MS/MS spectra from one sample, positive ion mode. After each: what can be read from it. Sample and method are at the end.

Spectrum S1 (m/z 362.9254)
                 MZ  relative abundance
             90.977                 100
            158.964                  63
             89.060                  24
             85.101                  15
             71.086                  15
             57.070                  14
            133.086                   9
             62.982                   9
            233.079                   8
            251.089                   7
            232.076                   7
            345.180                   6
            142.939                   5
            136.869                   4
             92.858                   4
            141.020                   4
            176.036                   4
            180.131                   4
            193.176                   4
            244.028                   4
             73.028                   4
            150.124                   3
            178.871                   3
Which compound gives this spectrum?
Probably not a sample metabolite as such: salt cluster ion, C5H5O10Na6+. This scan alone may not settle the call. Estimated probability 0.92. Retention 1215 s.

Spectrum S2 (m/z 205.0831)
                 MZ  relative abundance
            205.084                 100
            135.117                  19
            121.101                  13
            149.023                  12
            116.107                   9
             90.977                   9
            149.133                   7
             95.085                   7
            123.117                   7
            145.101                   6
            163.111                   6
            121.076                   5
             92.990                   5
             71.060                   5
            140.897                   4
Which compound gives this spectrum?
Fragments with one fitting formula: 121.101 C9H13+, 95.085 C7H11+, 71.060 C3H7N2+. Retention 1215 s.

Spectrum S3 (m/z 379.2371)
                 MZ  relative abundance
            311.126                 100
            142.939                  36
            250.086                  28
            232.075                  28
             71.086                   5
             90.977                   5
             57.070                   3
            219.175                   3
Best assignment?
Tentative composition C24H31N2O2+. Much of the strong signal is not assigned to this ion. Retention 1216 s.

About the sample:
Instrument: Q Exactive HF
Study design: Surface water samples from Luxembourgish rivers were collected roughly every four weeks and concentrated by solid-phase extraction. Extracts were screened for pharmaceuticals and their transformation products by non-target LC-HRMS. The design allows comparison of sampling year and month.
Setting: river, Luxembourg monitoring
Method: LC-HRMS Q Exactive HF, positive mode
Material: river surface water
Extract: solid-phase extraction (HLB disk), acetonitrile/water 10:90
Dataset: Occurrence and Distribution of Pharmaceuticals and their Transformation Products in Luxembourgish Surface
